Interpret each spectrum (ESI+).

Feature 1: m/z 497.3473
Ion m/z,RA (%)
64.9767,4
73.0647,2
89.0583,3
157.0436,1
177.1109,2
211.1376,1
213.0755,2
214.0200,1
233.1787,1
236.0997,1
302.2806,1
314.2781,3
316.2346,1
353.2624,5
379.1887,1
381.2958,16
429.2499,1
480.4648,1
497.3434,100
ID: Fragments with one fitting formula: 89.0583 C4H9O2+, 73.0647 C4H9O+. RT = 535 s

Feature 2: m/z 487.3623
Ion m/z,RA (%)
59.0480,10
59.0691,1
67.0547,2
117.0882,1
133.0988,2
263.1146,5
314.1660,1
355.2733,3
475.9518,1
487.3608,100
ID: Fragments with one fitting formula: 67.0547 C5H7+, 59.0480 C3H7O+. RT = 491 s

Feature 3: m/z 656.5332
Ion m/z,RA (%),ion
45.0339,13,C2H5O+
55.0520,29,
57.0320,30,
57.0679,51,
59.0479,71,C3H7O+
69.0681,28,
71.0842,41,C5H11+
83.0852,20,C6H11+
85.1009,47,C6H13+
89.0579,19,
99.0806,31,C6H11O+
111.1165,23,C8H15+
117.0895,93,C6H13O2+
127.1458,5,
133.0853,58,
135.1003,21,C6H15O3+
161.1148,18,
169.1935,19,C12H25+
175.1331,31,
193.1465,5,
213.2171,22,
221.1364,11,
227.1957,8,
255.2304,6,C16H31O2+
257.2444,51,C16H33O2+
271.2605,15,C17H35O2+
279.1782,28,C13H27O6+
279.2566,11,
301.2725,100,C18H37O3+
407.3366,11,
447.3651,20,
447.8116,4,
504.5762,4,
614.0051,26,
639.5009,20,C34H71O10+ loss of NH3
656.5244,87,C34H74NO10+ (precursor)
ID: Likely formula C34H70O10 ([M+NH4]+, ion C34H74NO10+). Likely class: Organooxygen compounds. (p = 0.82). RT = 530 s.
Structure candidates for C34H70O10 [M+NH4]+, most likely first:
CCCCCCCCCCCCCCCCOCCOCCOCCOCCOCCOCCOCCOCCOCCO: 0.38
not listed: 0.62

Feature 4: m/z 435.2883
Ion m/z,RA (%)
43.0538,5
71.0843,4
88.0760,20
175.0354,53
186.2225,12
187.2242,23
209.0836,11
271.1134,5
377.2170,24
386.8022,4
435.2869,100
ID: Ion formula probably C27H40NaO3+. Another ion of the same compound would help confirm this. RT = 537 s

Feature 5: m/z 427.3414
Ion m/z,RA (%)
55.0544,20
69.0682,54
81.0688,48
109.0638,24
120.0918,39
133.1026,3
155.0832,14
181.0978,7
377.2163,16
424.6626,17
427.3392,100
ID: Fragments with one fitting formula: 81.0688 C6H9+, 55.0544 C4H7+. RT = 530 s

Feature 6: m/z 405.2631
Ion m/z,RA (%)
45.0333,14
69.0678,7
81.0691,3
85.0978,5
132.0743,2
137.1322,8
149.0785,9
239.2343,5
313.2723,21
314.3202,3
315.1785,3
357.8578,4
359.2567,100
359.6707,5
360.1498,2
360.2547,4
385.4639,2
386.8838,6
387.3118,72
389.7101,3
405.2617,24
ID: Fragments with one fitting formula: 137.1322 C10H17+, 45.0333 C2H5O+. RT = 492 s

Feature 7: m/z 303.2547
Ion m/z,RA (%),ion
57.0698,25,C4H9+
69.0680,9,
71.0844,34,C5H11+
83.0852,6,C6H11+
85.0986,12,
89.0579,3,
95.0843,63,C7H11+
97.0988,17,
109.0994,16,
111.1151,26,
137.1321,12,C10H17+
141.1635,10,C10H21+
151.1445,10,
211.2043,67,C14H27O+ loss of C3H8O3
212.2084,5,
213.1056,7,
229.2164,23,
285.1241,5,
285.2419,100,C17H33O3+ loss of H2O
285.3566,3,
286.2412,17,
286.9567,13,
ID: A weak lead: MG 14:0, C17H34O4, [M+H]+. (p = 0.51). RT = 473 s

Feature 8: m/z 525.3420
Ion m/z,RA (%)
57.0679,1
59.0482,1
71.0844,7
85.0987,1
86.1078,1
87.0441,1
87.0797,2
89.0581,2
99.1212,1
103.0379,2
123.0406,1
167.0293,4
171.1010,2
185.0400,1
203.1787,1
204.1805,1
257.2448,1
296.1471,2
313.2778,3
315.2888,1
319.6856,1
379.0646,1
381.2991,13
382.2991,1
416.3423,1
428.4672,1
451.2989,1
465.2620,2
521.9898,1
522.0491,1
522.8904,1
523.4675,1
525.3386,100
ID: Fragments with one fitting formula: 171.1010 C9H15O3+, 103.0379 C4H7O3+, 87.0441 C4H7O2+, 71.0844 C5H11+. RT = 536 s

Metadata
Source: Aspergillus parvulus
Mass spectrometer: 6545 Q-TOF LC/MS
Medium: malt extract autolysate agar
Strain: IBT 22039
Setting: agar plate screening
Project: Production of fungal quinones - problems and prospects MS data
